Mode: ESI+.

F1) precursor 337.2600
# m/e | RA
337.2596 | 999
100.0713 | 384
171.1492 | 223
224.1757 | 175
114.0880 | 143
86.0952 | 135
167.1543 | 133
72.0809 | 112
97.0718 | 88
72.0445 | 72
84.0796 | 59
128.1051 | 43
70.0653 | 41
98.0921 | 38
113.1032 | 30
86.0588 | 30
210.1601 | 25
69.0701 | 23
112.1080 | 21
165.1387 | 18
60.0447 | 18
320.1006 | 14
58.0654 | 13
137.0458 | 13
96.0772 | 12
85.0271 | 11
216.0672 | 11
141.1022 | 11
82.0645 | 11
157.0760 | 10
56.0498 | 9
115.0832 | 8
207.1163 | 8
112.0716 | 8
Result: Low-mass fragments fit 72.0809 C4H10N+, 72.0445 C3H6NO+, 70.0653 C4H8N+, 69.0701 C5H9+. Retention 8.0 min.

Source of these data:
Organism or sample type: Caenorhabditis elegans
Instrument: Q Exactive HF
Genotype: cest-33 mutant
Method: positive ion mode
Material: spent medium (exo-metabolome)
Dataset: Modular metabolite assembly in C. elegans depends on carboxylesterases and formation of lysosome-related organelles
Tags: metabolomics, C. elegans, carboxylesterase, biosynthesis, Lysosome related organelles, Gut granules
